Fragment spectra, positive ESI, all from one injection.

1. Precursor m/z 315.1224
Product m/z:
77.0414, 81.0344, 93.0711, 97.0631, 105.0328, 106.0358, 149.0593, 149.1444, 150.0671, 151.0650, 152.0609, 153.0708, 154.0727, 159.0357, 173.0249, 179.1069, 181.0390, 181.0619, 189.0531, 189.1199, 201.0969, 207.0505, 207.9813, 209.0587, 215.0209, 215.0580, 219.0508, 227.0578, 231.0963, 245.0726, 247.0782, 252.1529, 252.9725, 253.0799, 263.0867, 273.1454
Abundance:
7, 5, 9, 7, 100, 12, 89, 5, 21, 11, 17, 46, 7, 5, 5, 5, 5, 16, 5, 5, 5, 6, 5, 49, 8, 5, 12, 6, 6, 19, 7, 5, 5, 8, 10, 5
Likely Diethylene glycol dibenzoate, O=C(OCCOCCOC(=O)c1ccccc1)c1ccccc1 or a close isomer (C18H18O5, [M+H]+). Confidence 0.74. Observed at 314 s.
Chance of each structure for C18H18O5 [M+H]+: Diethylene glycol dibenzoate, O=C(OCCOCCOC(=O)c1ccccc1)c1ccccc1 (0.43) | 2-[2-(2-benzoyloxyethoxy)ethyl]benzoic acid, O=C(OCCOCCc1ccccc1C(=O)O)c1ccccc1 (0.06) | something else (0.51)
Annotated peaks: 105.0328 C7H5O+ | 149.0593 C9H9O2+ (loss of C9H10O3) | 150.0671 C9H10O2+• | 152.0609 C12H8+• | 179.1069 C11H15O2+ (loss of C7H4O3) | 189.0531 C11H9O3+ (loss of C7H10O2) | 209.0587 C14H9O2+ (loss of C4H10O3)

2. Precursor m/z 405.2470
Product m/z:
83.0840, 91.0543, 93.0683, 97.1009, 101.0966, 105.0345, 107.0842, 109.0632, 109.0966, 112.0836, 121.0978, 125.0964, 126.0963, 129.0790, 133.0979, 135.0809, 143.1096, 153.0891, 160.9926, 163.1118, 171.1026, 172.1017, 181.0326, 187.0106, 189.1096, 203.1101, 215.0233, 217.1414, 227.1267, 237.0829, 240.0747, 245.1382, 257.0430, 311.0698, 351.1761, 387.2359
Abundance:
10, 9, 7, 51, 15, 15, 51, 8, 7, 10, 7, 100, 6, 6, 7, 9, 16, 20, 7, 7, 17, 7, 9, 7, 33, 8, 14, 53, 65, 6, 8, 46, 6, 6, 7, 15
Tentative composition C20H37O8+. A better scan would help confirm this. Confidence 0.80. Observed at 301 s.
Annotated peaks: 91.0543 C7H7+ | 97.1009 C7H13+ | 101.0966 C6H13O+ | 107.0842 C8H11+ | 125.0964 C8H13O+ | 135.0809 C9H11O+ | 163.1118 C11H15O+ | 227.1267 C12H19O4+ (loss of C8H18O4) | 245.1382 C12H21O5+ (loss of C8H16O3) | 387.2359 C20H35O7+ (loss of H2O)

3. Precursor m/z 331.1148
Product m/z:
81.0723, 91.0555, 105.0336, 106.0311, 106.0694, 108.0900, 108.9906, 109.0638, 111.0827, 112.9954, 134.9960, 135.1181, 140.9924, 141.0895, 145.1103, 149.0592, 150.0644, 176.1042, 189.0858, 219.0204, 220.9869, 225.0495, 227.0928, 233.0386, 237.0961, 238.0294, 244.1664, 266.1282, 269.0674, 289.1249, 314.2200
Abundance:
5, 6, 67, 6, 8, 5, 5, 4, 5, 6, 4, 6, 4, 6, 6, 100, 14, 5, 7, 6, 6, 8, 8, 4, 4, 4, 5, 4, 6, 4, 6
Tentative composition C16H20NaO6+. A better scan would help confirm this. Confidence 0.75. Observed at 307 s.
Annotated peaks: 105.0336 C7H5O+ | 109.0638 C7H9O+ | 149.0592 C9H9O2+ (loss of C7H11NaO4)

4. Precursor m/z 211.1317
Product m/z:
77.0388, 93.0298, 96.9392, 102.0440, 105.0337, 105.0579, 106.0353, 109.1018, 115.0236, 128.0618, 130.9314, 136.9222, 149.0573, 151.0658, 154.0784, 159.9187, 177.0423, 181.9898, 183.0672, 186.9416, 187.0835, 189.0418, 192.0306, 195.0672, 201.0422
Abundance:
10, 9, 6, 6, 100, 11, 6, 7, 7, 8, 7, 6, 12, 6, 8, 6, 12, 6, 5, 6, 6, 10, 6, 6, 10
Tentative composition C12H19O3+. Confidence 0.57. Observed at 318 s.
Annotated peaks: 77.0388 C6H5+ (loss of C6H14O3) | 105.0337 C7H5O+ (loss of C5H14O2) | 109.1018 C8H13+ (loss of C4H6O3)

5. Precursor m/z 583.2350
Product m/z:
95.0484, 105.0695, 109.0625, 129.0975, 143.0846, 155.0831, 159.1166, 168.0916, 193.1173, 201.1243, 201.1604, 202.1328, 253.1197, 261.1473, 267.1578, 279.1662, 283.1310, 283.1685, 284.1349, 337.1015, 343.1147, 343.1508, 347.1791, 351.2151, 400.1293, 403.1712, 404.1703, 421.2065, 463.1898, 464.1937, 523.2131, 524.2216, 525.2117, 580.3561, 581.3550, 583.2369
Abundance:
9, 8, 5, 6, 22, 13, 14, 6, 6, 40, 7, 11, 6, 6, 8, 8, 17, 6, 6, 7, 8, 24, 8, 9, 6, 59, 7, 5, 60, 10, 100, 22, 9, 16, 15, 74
Tentative composition C26H40NaO13+. Confidence 0.58. Observed at 318 s.
Annotated peaks: 95.0484 C6H7O+ | 105.0695 C8H9+ | 109.0625 C5H10NaO+ | 143.0846 C11H11+ | 159.1166 C12H15+ | 201.1243 C12H18NaO+ | 253.1197 C15H18NaO2+ | 261.1473 C16H21O3+ | 267.1578 C15H23O4+ | 283.1685 C19H23O2+ | 343.1147 C17H20NaO6+ | 343.1508 C18H24NaO5+ | 351.2151 C20H31O5+ | 403.1712 C20H28NaO7+ (loss of C6H12O6) | 421.2065 C19H33O10+ (loss of C7H7NaO3) | 523.2131 C24H36NaO11+ (loss of C2H4O2) | 583.2369 C26H40NaO13+ precursor

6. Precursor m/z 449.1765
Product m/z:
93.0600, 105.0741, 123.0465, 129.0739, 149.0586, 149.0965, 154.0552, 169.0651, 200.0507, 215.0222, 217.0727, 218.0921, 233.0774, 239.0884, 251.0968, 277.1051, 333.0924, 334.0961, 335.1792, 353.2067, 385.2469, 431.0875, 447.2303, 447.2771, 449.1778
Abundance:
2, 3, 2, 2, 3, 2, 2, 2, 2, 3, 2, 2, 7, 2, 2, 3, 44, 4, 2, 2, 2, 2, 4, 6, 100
Tentative composition C21H30NaO9+. Confidence 0.90. Observed at 320 s.
Annotated peaks: 149.0586 C9H9O2+ | 149.0965 C10H13O+ | 169.0651 C12H9O+ | 233.0774 C11H14NaO4+ | 239.0884 C10H16NaO5+ | 333.0924 C15H18NaO7+ (loss of C6H12O2) | 449.1778 C21H30NaO9+ precursor

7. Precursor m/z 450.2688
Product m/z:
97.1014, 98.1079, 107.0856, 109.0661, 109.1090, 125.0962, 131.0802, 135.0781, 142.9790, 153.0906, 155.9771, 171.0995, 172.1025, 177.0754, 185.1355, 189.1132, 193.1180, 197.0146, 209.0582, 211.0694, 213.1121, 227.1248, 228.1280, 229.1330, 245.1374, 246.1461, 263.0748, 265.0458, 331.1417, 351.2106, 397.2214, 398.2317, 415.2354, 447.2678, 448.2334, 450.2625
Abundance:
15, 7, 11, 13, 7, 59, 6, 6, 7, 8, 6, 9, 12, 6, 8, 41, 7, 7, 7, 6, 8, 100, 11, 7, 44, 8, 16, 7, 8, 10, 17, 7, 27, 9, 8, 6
Tentative composition C21H40NO9+. A better scan would help confirm this. Observed at 314 s.

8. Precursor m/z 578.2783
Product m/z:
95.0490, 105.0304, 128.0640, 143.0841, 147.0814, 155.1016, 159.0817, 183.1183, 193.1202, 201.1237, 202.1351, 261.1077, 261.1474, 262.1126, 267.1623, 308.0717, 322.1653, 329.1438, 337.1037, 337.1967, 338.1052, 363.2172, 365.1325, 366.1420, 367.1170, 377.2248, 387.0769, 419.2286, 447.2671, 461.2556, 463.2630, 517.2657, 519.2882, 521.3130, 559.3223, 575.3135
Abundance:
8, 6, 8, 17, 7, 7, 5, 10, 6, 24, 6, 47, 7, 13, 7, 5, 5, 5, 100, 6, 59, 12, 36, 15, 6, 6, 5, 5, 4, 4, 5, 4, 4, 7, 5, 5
Tentative composition C26H44NO13+. This ion alone may not settle the call. Observed at 322 s.

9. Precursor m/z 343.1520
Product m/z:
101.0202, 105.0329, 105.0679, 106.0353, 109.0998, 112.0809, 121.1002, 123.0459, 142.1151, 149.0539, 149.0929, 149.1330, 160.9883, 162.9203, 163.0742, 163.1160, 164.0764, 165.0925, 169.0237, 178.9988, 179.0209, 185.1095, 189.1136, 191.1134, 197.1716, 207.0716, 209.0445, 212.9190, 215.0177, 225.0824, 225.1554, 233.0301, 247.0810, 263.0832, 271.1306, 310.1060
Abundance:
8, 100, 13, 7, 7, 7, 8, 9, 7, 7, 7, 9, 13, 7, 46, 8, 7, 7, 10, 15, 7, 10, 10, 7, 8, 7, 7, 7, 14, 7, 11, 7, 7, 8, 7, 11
Likely Di(propylene glycol) dibenzoate, CC(COCC(C)OC(=O)c1ccccc1)OC(=O)c1ccccc1 or a close isomer (C20H22O5, [M+H]+). Confidence 0.74. Observed at 304 s.
Chance of each structure for C20H22O5 [M+H]+: Di(propylene glycol) dibenzoate, CC(COCC(C)OC(=O)c1ccccc1)OC(=O)c1ccccc1 (0.43) | 3-(2-benzoyloxypropoxy)propyl benzoate, CC(COCCCOC(=O)c1ccccc1)OC(=O)c1ccccc1 (0.12) | 2-(2-benzoyloxypropoxy)propyl benzoate, CC(COC(=O)c1ccccc1)OCC(C)OC(=O)c1ccccc1 (0.07) | something else (0.38)
Annotated peaks: 105.0329 C7H5O+ | 121.1002 C9H13+ | 149.1330 C11H17+ (loss of C9H6O5) | 163.0742 C10H11O2+ (loss of C10H12O3) | 209.0445 C10H9O5+ (loss of C10H14)

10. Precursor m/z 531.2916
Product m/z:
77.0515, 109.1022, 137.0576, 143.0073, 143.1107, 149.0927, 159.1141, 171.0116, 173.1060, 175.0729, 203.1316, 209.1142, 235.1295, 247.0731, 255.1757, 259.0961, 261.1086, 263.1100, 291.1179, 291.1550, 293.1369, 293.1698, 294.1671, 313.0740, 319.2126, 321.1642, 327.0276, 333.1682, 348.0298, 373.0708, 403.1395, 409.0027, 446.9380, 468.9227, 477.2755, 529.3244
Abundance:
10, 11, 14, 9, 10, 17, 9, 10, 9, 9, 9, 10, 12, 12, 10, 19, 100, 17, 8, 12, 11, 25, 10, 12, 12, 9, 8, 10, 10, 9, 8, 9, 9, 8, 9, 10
Tentative composition C28H44NaO8+. Confidence 0.54. Observed at 307 s.
Annotated peaks: 137.0576 C6H10NaO2+ | 149.0927 C8H14NaO+ | 175.0729 C9H12NaO2+ | 209.1142 C10H18NaO3+ | 235.1295 C12H20NaO3+ | 259.0961 C15H15O4+ | 261.1086 C13H18NaO4+ | 263.1100 C9H20NaO7+ | 291.1550 C15H24NaO4+ | 293.1369 C16H21O5+ | 333.1682 C19H25O5+ (loss of C9H19NaO3)

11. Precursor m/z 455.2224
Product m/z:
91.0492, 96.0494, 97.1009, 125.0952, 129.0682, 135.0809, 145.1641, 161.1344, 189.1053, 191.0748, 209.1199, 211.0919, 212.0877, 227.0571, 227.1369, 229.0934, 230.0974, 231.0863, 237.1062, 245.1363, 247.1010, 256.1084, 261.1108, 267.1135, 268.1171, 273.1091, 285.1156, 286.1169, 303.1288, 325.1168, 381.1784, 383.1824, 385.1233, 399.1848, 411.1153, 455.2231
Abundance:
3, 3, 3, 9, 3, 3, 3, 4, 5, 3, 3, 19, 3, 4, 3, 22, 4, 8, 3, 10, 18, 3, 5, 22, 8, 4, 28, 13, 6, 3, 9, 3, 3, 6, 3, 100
Tentative composition C21H36NaO9+. This ion alone may not settle the call. Observed at 309 s.

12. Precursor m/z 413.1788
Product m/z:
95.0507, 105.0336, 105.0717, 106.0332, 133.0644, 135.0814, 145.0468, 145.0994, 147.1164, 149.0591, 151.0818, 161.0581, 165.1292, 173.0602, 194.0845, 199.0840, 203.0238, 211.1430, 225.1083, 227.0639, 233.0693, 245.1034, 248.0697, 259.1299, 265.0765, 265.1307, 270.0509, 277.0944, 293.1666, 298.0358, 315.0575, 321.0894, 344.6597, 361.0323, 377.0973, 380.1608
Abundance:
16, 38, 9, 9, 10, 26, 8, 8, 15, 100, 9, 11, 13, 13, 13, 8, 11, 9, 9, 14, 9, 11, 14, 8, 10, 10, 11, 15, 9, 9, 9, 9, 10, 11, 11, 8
Tentative composition C20H29O9+. This ion alone may not settle the call. Observed at 305 s.

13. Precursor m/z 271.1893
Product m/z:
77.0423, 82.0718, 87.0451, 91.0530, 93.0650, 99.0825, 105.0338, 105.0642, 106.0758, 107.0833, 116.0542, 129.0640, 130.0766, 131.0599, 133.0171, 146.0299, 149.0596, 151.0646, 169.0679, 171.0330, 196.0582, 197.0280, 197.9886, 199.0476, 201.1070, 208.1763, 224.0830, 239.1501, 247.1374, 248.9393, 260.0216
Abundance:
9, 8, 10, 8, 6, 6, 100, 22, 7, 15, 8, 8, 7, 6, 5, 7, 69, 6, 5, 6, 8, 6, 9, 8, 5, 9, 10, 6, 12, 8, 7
Tentative composition C15H27O4+. Confidence 0.54. Observed at 305 s.
Annotated peaks: 105.0338 C7H5O+ (loss of C8H22O3) | 149.0596 C9H9O2+ (loss of C6H18O2)

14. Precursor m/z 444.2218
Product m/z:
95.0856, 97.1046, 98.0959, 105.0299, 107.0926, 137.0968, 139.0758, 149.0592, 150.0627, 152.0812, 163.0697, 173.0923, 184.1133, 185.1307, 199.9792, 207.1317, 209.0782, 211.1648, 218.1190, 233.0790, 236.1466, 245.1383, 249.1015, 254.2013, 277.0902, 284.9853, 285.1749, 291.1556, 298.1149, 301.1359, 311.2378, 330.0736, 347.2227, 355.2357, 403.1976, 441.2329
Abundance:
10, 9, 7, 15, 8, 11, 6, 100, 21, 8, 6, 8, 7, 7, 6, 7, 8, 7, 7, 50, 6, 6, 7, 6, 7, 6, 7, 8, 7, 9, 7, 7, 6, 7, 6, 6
Tentative composition C21H34NO9+. A better scan would help confirm this. Confidence 0.72. Observed at 321 s.
Annotated peaks: 95.0856 C7H11+ | 139.0758 C8H11O2+ | 149.0592 C9H9O2+ | 233.0790 C13H13O4+ | 245.1383 C12H21O5+ (loss of C9H13NO4) | 277.0902 C11H17O8+ (loss of C10H17NO)

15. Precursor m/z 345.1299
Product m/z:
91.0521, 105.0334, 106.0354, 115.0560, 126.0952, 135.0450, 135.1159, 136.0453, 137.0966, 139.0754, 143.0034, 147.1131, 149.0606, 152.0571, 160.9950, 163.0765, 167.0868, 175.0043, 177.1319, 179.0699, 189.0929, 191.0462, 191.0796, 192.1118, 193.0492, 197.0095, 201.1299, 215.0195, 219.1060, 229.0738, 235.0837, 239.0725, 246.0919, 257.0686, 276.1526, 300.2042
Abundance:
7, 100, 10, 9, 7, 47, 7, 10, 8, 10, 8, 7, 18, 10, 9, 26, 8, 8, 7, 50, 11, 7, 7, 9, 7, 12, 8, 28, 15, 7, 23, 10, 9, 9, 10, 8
By mass alone: 139.0754 C8H11O2+, 135.1159 C10H15+. No confident formula. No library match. Observed at 321 s.

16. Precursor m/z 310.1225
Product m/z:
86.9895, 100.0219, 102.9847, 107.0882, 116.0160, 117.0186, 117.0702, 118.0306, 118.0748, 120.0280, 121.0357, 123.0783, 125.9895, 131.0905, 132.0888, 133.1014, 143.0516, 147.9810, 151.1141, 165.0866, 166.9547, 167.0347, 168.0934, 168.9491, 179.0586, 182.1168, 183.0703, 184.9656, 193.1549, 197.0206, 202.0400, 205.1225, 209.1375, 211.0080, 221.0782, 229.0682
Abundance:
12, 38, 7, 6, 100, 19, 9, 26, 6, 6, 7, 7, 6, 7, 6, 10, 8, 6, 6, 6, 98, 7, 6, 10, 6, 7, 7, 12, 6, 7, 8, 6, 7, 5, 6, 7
By mass alone: 133.1014 C10H13+, 117.0702 C9H9+. No confident formula. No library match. Observed at 319 s.

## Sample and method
Sample origin: Homo sapiens
Mass spectrometer: maXis
Study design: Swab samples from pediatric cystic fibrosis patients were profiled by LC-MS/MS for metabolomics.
Clinical group: pediatric cystic fibrosis
Method: maXis LC-MS/MS
Dataset: Pediatric CF samples
MassIVE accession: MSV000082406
